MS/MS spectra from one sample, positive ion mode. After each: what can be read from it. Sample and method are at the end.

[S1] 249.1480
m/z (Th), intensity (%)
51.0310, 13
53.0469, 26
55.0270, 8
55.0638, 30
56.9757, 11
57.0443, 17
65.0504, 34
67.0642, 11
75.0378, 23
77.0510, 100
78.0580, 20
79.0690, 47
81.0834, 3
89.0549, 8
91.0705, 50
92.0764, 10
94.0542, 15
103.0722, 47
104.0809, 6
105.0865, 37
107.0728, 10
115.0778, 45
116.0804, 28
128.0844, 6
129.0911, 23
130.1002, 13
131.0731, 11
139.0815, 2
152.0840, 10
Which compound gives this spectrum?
The ion is C15H21O3+. A better scan would help confirm this. Much of the strong signal is not assigned to this ion. Retention time: 99 s.

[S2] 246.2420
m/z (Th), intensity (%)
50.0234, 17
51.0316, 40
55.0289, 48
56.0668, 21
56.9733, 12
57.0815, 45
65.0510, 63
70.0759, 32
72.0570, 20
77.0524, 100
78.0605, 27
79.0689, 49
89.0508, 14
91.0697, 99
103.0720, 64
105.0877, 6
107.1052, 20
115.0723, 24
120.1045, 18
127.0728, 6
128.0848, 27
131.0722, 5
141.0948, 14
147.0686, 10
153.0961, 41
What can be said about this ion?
Best ion formula, uncertain: C14H32NO2+. A better scan would help confirm this. Much of the strong signal is not assigned to this ion. Retention time: 98 s.

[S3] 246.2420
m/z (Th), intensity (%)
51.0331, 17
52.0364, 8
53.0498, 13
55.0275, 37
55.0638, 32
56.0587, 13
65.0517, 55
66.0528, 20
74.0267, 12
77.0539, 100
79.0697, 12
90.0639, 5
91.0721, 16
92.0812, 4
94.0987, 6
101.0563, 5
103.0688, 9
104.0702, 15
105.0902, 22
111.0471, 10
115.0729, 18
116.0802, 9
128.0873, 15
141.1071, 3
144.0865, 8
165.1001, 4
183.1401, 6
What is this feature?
Best ion formula, uncertain: C14H32NO2+. Much of the strong signal is not assigned to this ion. Retention time: 99 s.

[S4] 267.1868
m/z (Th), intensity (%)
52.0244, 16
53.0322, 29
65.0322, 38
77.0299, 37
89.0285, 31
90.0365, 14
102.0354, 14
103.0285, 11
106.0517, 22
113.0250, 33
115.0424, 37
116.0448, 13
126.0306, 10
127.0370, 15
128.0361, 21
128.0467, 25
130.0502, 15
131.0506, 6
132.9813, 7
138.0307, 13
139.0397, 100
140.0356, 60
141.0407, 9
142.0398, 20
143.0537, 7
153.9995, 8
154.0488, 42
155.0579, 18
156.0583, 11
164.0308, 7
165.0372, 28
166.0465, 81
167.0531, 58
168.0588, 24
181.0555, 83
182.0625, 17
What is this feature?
Best ion formula, uncertain: C18H23N2+. A better scan would help confirm this. Much of the strong signal is not assigned to this ion. Retention time: 100 s.

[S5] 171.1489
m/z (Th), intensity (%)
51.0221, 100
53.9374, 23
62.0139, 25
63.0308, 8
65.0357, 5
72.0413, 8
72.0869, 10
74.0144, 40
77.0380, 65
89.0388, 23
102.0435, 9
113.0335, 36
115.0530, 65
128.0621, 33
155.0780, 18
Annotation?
Best ion formula, uncertain: C9H19N2O+. A better scan would help confirm this. Retention time: 96 s.

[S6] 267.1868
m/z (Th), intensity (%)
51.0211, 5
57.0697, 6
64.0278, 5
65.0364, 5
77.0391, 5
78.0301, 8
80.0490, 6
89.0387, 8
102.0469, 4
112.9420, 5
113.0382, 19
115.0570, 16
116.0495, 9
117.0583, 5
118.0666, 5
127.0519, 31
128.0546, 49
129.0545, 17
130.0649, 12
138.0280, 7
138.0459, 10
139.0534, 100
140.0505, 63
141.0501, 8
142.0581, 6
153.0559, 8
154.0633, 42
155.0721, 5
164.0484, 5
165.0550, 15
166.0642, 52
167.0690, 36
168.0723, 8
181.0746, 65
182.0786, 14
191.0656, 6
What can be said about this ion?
Likely calcium adduct ion: CaC14H29NO+. (p = 0.55). Retention time: 100 s.

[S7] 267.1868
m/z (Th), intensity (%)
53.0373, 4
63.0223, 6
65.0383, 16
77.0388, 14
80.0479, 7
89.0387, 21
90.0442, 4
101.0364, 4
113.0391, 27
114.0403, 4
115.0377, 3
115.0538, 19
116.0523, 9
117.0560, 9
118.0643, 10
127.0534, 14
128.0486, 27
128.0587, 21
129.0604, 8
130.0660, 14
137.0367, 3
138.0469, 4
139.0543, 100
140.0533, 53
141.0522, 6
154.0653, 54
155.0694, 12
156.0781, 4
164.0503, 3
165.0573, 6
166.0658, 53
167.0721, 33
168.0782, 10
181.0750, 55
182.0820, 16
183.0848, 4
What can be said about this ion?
Likely calcium adduct ion: CaC14H29NO+. (p = 0.55). Retention time: 101 s.

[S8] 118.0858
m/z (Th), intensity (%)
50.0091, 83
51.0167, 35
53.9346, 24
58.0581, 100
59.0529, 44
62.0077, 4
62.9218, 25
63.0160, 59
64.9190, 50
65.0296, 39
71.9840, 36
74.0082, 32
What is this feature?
The ion is C5H12NO2+. Much of the strong signal is not assigned to this ion. Retention time: 87 s.

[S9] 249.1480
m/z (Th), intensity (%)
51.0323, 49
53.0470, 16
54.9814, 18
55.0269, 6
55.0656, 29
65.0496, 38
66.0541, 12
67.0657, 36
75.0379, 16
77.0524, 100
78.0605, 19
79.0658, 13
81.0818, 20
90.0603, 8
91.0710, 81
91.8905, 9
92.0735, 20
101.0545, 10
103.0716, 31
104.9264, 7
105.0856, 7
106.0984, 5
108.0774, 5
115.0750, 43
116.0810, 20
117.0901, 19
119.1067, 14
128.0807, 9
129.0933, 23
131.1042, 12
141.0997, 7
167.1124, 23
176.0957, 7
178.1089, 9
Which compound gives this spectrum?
The ion is C15H21O3+. A better scan would help confirm this. Much of the strong signal is not assigned to this ion. Retention time: 98 s.

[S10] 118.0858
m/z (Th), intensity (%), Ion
50.0146, 27, 
51.0229, 100, C4H3+ (loss of CH9NO2)
58.0643, 25, C3H8N+ (loss of C2H4O2)
62.0147, 29, 
62.9254, 3, 
63.0231, 68, 
63.9282, 4, 
64.0308, 20, 
71.9256, 4, 
89.0385, 18, 
Best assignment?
Best ion formula, uncertain: C5H12NO2+. (p = 0.67). Retention time: 85 s.

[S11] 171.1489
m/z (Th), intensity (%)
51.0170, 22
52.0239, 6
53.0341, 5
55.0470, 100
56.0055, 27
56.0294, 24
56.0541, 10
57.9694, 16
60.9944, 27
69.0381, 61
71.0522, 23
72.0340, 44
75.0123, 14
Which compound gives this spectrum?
The ion is C9H19N2O+. A better scan would help confirm this. Much of the strong signal is not assigned to this ion. Retention time: 90 s.

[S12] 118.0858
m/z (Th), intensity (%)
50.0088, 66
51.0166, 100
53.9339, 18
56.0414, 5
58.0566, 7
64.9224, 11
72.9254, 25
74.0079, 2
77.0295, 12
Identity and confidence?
The ion is C5H12NO2+. A better scan would help confirm this. Much of the strong signal is not assigned to this ion. Retention time: 90 s.

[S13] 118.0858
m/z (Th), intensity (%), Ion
51.0235, 85, C4H3+ (loss of CH9NO2)
51.9398, 13, 
55.9344, 91, 
56.0502, 12, C3H6N+ (loss of C2H6O2)
58.0651, 100, C3H8N+ (loss of C2H4O2)
59.0668, 29, 
62.0135, 32, 
63.0242, 16, 
89.0402, 3, 
Which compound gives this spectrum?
Best ion formula, uncertain: C5H12NO2+. (p = 0.64). Retention time: 88 s.

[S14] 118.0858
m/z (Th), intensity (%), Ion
50.0164, 100, 
51.0195, 30, 
56.0502, 32, C3H6N+ (loss of C2H6O2)
58.0644, 30, C3H8N+ (loss of C2H4O2)
61.9282, 3, 
62.9290, 21, 
Annotation?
Best ion formula, uncertain: C5H12NO2+. (p = 0.67). Retention time: 95 s.

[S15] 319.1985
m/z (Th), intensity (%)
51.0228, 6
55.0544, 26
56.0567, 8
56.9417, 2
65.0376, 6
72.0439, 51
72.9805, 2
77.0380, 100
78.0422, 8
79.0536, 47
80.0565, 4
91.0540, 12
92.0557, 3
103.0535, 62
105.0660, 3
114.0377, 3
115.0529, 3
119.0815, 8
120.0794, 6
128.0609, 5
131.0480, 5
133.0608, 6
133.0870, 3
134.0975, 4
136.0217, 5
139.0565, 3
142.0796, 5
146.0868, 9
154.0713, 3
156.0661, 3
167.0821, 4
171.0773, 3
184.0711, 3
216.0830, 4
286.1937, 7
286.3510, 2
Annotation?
Fragments with one fitting formula: 72.0439 C3H6NO+, 55.0544 C4H7+. Tentative formulas, best first: C18H27N2O3+, score 0.15. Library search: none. Retention time: 97 s.

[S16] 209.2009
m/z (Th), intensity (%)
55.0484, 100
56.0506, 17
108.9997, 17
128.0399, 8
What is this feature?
Best ion formula, uncertain: C13H25N2+. A better scan would help confirm this. Much of the strong signal is not assigned to this ion. Retention time: 90 s.

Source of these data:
Source: Antarctic bacteria
Instrument: Agilent QTOF
Medium: ES
Treatment: lipopolysaccharide (LPS)
Study: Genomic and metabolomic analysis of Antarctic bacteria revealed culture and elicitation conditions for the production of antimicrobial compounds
